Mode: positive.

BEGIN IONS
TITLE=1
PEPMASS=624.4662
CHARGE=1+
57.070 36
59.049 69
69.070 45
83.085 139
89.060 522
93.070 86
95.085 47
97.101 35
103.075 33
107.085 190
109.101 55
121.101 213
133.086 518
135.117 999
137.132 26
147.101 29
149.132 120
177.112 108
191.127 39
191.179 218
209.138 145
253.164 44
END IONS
Ion formula probably C32H66NO10+. Eluted at 19.4 min.
Fragment ions: 59.049 C3H7O+; 69.070 C5H9+; 83.085 C6H11+; 89.060 C4H9O2+; 93.070 C7H9+; 95.085 C7H11+; 107.085 C8H11+; 109.101 C8H13+; 121.101 C9H13+; 133.086 C6H13O3+; 135.117 C10H15+; 149.132 C11H17+; 177.112 C8H17O4+; 191.179 C14H23+; 209.138 C9H21O5+; 253.164 C11H25O6+

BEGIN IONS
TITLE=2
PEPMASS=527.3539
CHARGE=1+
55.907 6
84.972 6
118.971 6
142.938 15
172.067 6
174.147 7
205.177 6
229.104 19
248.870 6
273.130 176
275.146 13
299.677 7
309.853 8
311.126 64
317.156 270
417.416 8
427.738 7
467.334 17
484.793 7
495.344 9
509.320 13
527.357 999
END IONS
C27H52NaO8+; most likely C27H52O8 as [M+Na]+. No structure assigned. This ion alone may not settle the call. Eluted at 19.1 min.
Fragment ions: 229.104 C9H18NaO5+; 273.130 C11H22NaO6+; 275.146 C11H24NaO6+; 317.156 C13H26NaO7+; 467.334 C25H48NaO6+ loss of C2H4O2; 527.357 C27H52NaO8+ precursor

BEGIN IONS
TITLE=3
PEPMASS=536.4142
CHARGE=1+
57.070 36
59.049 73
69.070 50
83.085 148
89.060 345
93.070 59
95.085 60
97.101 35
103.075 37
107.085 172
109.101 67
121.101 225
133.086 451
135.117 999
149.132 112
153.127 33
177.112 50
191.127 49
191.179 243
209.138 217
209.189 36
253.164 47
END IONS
C28H58NO8+; most likely C28H54O8 as [M+NH4]+. No structure assigned. This scan alone may not settle the call. Eluted at 19.4 min.
Fragment ions: 59.049 C3H7O+; 69.070 C5H9+; 83.085 C6H11+; 93.070 C7H9+; 95.085 C7H11+; 107.085 C8H11+; 109.101 C8H13+; 121.101 C9H13+; 135.117 C10H15+; 149.132 C11H17+; 191.127 C9H19O4+; 191.179 C14H23+; 209.138 C9H21O5+; 253.164 C11H25O6+

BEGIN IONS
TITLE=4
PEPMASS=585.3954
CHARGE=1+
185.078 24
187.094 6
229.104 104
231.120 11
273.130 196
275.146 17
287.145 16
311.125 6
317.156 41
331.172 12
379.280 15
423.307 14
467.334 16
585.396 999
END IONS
Ion formula probably C30H58NaO9+. This ion alone may not settle the call. Eluted at 19.4 min.
Fragment ions: 185.078 C7H14NaO4+; 229.104 C9H18NaO5+; 231.120 C9H20NaO5+; 273.130 C11H22NaO6+; 275.146 C11H24NaO6+; 287.145 C12H24NaO6+; 317.156 C13H26NaO7+; 331.172 C14H28NaO7+; 379.280 C21H40NaO4+; 423.307 C23H44NaO5+ loss of C7H14O4; 467.334 C25H48NaO6+ loss of C5H10O3; 585.396 C30H58NaO9+ precursor

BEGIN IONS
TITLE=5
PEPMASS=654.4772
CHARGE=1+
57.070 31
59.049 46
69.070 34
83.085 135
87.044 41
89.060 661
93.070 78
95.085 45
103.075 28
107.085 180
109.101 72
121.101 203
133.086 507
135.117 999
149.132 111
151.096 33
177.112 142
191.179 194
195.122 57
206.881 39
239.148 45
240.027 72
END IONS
Ion formula probably C33H68NO11+. Eluted at 19.2 min.
Fragment ions: 59.049 C3H7O+; 83.085 C6H11+; 87.044 C4H7O2+; 89.060 C4H9O2+; 93.070 C7H9+; 95.085 C7H11+; 107.085 C8H11+; 109.101 C8H13+; 121.101 C9H13+; 133.086 C6H13O3+; 135.117 C10H15+; 149.132 C11H17+; 177.112 C8H17O4+; 191.179 C14H23+; 195.122 C8H19O5+; 239.148 C10H23O6+

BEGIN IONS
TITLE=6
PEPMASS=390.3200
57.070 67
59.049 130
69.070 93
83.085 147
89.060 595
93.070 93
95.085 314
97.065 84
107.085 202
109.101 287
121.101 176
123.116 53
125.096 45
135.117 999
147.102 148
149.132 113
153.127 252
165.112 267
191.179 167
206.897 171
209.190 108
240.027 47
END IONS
C21H44NO5+; most likely C21H40O5 as [M+NH4]+. No structure assigned. Eluted at 19.0 min.
Fragment ions: 57.070 C4H9+; 59.049 C3H7O+; 69.070 C5H9+; 83.085 C6H11+; 93.070 C7H9+; 95.085 C7H11+; 97.065 C6H9O+; 107.085 C8H11+; 109.101 C8H13+; 121.101 C9H13+; 123.116 C9H15+; 125.096 C8H13O+; 135.117 C10H15+; 147.102 C7H15O3+; 149.132 C11H17+; 153.127 C10H17O+; 165.112 C7H17O4+; 191.179 C14H23+ loss of C7H21NO5; 209.190 C14H25O+ loss of C7H19NO4

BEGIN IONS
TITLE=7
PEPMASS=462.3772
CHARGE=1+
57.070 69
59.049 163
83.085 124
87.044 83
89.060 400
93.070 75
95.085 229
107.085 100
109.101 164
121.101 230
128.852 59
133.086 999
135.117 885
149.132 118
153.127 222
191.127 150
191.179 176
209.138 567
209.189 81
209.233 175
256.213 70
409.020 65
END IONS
Formula candidates: C25H52NO6+ (93% of fragment height). Top candidate: [M+NH4]+ of C25H48O6. If C25H52NO6+: main product ions: 209.189 C14H25O+, 209.138 C9H21O5+, 191.179 C14H23+, 191.127 C9H19O4+, 153.127 C10H17O+, 149.132 C11H17+, 135.117 C10H15+, 121.101 C9H13+, 109.101 C8H13+, 107.085 C8H11+, 95.085 C7H11+, 93.070 C7H9+, 87.044 C4H7O2+, 83.085 C6H11+, 59.049 C3H7O+, 57.070 C4H9+. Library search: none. Eluted at 19.1 min.

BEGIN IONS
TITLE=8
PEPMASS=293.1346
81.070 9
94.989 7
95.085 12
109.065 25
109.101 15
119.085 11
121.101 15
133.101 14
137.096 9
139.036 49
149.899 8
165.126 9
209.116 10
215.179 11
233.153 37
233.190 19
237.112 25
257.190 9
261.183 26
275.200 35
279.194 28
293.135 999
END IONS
Ion formula probably C14H22NaO5+. This ion alone may not settle the call. Eluted at 18.9 min.
Fragment ions: 81.070 C6H9+; 95.085 C7H11+ loss of C7H11NaO5; 109.065 C7H9O+ loss of C7H13NaO4; 109.101 C8H13+ loss of C6H9NaO5; 119.085 C9H11+ loss of C5H11NaO5; 121.101 C9H13+ loss of C5H9NaO5; 133.101 C10H13+ loss of C4H9NaO5; 137.096 C9H13O+ loss of C5H9NaO4; 139.036 C5H8NaO3+ loss of C9H14O2; 165.126 C11H17O+ loss of C3H5NaO4; 209.116 C12H17O3+ loss of C2H5NaO2; 237.112 C13H17O4+ loss of CH5NaO; 293.135 C14H22NaO5+ precursor

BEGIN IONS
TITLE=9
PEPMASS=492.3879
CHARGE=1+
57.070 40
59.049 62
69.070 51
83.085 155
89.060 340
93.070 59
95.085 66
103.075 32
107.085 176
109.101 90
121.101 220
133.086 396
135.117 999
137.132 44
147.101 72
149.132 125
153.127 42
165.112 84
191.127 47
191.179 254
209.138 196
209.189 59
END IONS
C26H54NO7+; most likely C26H50O7 as [M+NH4]+. No structure assigned. Eluted at 19.5 min.
Fragment ions: 59.049 C3H7O+; 69.070 C5H9+; 83.085 C6H11+; 93.070 C7H9+; 95.085 C7H11+; 107.085 C8H11+; 109.101 C8H13+; 121.101 C9H13+; 135.117 C10H15+; 137.132 C10H17+; 147.101 C7H15O3+; 149.132 C11H17+; 153.127 C10H17O+; 165.112 C7H17O4+; 191.127 C9H19O4+; 191.179 C14H23+; 209.138 C9H21O5+; 209.189 C14H25O+

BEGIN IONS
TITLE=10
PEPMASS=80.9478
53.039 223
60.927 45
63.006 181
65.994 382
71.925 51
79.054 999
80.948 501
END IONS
No formula scored well. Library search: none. Eluted at 18.7 min.

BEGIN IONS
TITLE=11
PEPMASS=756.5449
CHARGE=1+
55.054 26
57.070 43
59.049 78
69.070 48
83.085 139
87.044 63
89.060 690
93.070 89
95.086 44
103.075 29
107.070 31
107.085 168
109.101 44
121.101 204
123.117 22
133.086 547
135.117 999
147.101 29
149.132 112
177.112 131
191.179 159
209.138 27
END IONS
Formula candidates: C38H78NO13+ (100% of fragment height). If C38H78NO13+: fragments: 191.179 C14H23+, 177.112 C8H17O4+, 149.132 C11H17+, 135.117 C10H15+, 133.086 C6H13O3+, 121.101 C9H13+, 109.101 C8H13+, 107.085 C8H11+, 95.086 C7H11+, 93.070 C7H9+, 89.060 C4H9O2+, 87.044 C4H7O2+, 83.085 C6H11+, 69.070 C5H9+, 59.049 C3H7O+, 57.070 C4H9+. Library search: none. Eluted at 19.5 min.

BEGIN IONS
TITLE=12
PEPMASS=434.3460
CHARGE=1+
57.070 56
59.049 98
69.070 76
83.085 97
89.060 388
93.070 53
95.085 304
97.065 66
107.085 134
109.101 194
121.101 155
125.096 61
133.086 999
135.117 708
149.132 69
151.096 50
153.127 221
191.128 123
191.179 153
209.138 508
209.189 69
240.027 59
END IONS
C23H48NO6+; most likely C23H44O6 as [M+NH4]+. No structure assigned. Eluted at 19.0 min.
Fragment ions: 57.070 C4H9+; 59.049 C3H7O+; 69.070 C5H9+; 83.085 C6H11+; 93.070 C7H9+; 95.085 C7H11+; 97.065 C6H9O+; 107.085 C8H11+; 109.101 C8H13+; 121.101 C9H13+; 125.096 C8H13O+; 135.117 C10H15+; 149.132 C11H17+; 151.096 C6H15O4+; 153.127 C10H17O+; 191.128 C9H19O4+; 191.179 C14H23+; 209.138 C9H21O5+; 209.189 C14H25O+

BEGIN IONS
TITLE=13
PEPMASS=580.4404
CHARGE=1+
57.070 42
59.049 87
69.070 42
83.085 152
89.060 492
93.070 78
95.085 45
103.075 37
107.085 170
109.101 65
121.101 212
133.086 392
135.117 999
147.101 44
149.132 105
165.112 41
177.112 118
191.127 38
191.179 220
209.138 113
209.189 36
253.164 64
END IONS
Ion formula probably C30H62NO9+. This scan alone may not settle the call. Eluted at 19.4 min.
Fragment ions: 57.070 C4H9+; 59.049 C3H7O+; 69.070 C5H9+; 83.085 C6H11+; 89.060 C4H9O2+; 93.070 C7H9+; 95.085 C7H11+; 107.085 C8H11+; 109.101 C8H13+; 121.101 C9H13+; 133.086 C6H13O3+; 135.117 C10H15+; 147.101 C7H15O3+; 149.132 C11H17+; 165.112 C7H17O4+; 177.112 C8H17O4+; 191.179 C14H23+; 209.138 C9H21O5+; 253.164 C11H25O6+

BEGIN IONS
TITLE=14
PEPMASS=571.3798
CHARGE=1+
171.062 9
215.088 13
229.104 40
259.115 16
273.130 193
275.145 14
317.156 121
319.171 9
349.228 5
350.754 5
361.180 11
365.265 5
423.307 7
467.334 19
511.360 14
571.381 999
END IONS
C29H56NaO9+; most likely C29H56O9 as [M+Na]+. No structure assigned. This ion alone may not settle the call. Eluted at 19.2 min.
Fragment ions: 171.062 C6H12NaO4+; 215.088 C8H16NaO5+; 229.104 C9H18NaO5+; 259.115 C10H20NaO6+; 273.130 C11H22NaO6+; 275.145 C11H24NaO6+; 317.156 C13H26NaO7+; 319.171 C13H28NaO7+; 467.334 C25H48NaO6+ loss of C4H8O3; 511.360 C27H52NaO7+ loss of C2H4O2; 571.381 C29H56NaO9+ precursor

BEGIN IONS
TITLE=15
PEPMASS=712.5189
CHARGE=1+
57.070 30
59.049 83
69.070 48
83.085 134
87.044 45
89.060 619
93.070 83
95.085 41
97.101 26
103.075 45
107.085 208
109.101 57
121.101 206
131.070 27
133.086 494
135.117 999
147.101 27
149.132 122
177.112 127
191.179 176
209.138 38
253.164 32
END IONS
C36H74NO12+; most likely C36H70O12 as [M+NH4]+. No structure assigned. Eluted at 19.4 min.
Fragment ions: 59.049 C3H7O+; 69.070 C5H9+; 83.085 C6H11+; 87.044 C4H7O2+; 89.060 C4H9O2+; 93.070 C7H9+; 95.085 C7H11+; 103.075 C5H11O2+; 107.085 C8H11+; 109.101 C8H13+; 121.101 C9H13+; 133.086 C6H13O3+; 135.117 C10H15+; 149.132 C11H17+; 177.112 C8H17O4+; 191.179 C14H23+

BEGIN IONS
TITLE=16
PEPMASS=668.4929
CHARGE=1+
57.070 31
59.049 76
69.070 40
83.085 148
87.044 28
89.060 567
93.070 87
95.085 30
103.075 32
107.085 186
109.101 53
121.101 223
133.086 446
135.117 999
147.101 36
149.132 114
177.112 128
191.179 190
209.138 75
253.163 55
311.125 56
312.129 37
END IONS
Ion formula probably C34H70NO11+. The call may need more than this one scan. Eluted at 19.4 min.
Fragment ions: 59.049 C3H7O+; 83.085 C6H11+; 89.060 C4H9O2+; 93.070 C7H9+; 107.085 C8H11+; 109.101 C8H13+; 121.101 C9H13+; 133.086 C6H13O3+; 135.117 C10H15+; 149.132 C11H17+; 177.112 C8H17O4+; 191.179 C14H23+; 209.138 C9H21O5+; 253.163 C11H25O6+

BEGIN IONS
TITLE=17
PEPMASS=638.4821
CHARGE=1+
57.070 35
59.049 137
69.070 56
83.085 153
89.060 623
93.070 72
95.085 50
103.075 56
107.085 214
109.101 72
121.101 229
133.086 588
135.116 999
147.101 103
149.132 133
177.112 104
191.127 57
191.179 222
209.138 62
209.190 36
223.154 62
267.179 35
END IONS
Ion formula probably C33H68NO10+. Eluted at 19.7 min.
Fragment ions: 59.049 C3H7O+; 69.070 C5H9+; 83.085 C6H11+; 89.060 C4H9O2+; 93.070 C7H9+; 95.085 C7H11+; 103.075 C5H11O2+; 107.085 C8H11+; 109.101 C8H13+; 121.101 C9H13+; 133.086 C6H13O3+; 135.116 C10H15+; 147.101 C7H15O3+; 149.132 C11H17+; 177.112 C8H17O4+; 191.127 C9H19O4+; 191.179 C14H23+; 209.138 C9H21O5+; 223.154 C10H23O5+

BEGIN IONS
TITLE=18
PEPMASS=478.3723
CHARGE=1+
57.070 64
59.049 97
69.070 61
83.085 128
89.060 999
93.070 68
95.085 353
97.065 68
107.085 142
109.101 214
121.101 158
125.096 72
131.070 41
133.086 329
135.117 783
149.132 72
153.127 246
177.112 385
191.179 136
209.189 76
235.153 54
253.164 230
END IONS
C25H52NO7+; most likely C25H48O7 as [M+NH4]+. No structure assigned. Eluted at 19.0 min.
Fragment ions: 57.070 C4H9+; 59.049 C3H7O+; 69.070 C5H9+; 83.085 C6H11+; 93.070 C7H9+; 95.085 C7H11+; 97.065 C6H9O+; 107.085 C8H11+; 109.101 C8H13+; 121.101 C9H13+; 125.096 C8H13O+; 131.070 C6H11O3+; 135.117 C10H15+; 149.132 C11H17+; 153.127 C10H17O+; 191.179 C14H23+; 209.189 C14H25O+; 235.153 C11H23O5+; 253.164 C11H25O6+

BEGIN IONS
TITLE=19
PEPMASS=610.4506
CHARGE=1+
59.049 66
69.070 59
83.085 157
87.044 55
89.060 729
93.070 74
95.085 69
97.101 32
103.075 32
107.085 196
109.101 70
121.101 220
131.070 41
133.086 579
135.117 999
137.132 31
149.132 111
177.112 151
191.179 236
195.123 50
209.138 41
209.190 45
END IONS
By mass alone: 149.132 C11H17+, 135.117 C10H15+, 133.086 C6H13O3+, 121.101 C9H13+, 109.101 C8H13+, 107.085 C8H11+, 95.085 C7H11+, 93.070 C7H9+, 89.060 C4H9O2+, 87.044 C4H7O2+, 83.085 C6H11+, 69.070 C5H9+, 59.049 C3H7O+. Formula candidates: C31H64NO10+ (100% of fragment height). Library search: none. Eluted at 19.2 min.

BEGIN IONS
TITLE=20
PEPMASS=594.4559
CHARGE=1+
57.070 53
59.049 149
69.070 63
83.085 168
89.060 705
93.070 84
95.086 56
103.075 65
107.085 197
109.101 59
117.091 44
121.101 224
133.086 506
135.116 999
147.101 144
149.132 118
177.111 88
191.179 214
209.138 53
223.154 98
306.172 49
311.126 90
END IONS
Formula candidates: C31H64NO9+ (96% of fragment height). Top candidate: [M+NH4]+ of C31H60O9. If C31H64NO9+: main product ions: 223.154 C10H23O5+, 209.138 C9H21O5+, 191.179 C14H23+, 149.132 C11H17+, 147.101 C7H15O3+, 135.116 C10H15+, 121.101 C9H13+, 117.091 C6H13O2+, 109.101 C8H13+, 107.085 C8H11+, 103.075 C5H11O2+, 95.086 C7H11+, 93.070 C7H9+, 83.085 C6H11+, 69.070 C5H9+, 59.049 C3H7O+, 57.070 C4H9+. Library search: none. Eluted at 19.7 min.

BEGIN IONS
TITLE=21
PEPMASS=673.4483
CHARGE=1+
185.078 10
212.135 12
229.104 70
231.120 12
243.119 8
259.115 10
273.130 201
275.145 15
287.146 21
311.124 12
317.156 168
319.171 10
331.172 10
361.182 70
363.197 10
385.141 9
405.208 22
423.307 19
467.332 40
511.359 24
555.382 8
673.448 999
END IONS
No formula scored well. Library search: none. Eluted at 19.5 min.

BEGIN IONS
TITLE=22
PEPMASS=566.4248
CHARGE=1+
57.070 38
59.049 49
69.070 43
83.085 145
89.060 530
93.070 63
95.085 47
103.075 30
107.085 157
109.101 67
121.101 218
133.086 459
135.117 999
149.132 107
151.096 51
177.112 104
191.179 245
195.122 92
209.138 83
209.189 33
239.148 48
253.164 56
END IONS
C29H60NO9+; most likely C29H56O9 as [M+NH4]+. No structure assigned. Eluted at 19.2 min.
Fragment ions: 59.049 C3H7O+; 69.070 C5H9+; 83.085 C6H11+; 89.060 C4H9O2+; 93.070 C7H9+; 95.085 C7H11+; 107.085 C8H11+; 109.101 C8H13+; 121.101 C9H13+; 133.086 C6H13O3+; 135.117 C10H15+; 149.132 C11H17+; 151.096 C6H15O4+; 177.112 C8H17O4+; 191.179 C14H23+; 195.122 C8H19O5+; 209.138 C9H21O5+; 239.148 C10H23O6+; 253.164 C11H25O6+

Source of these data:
Acquired on: Q Exactive HF
Sample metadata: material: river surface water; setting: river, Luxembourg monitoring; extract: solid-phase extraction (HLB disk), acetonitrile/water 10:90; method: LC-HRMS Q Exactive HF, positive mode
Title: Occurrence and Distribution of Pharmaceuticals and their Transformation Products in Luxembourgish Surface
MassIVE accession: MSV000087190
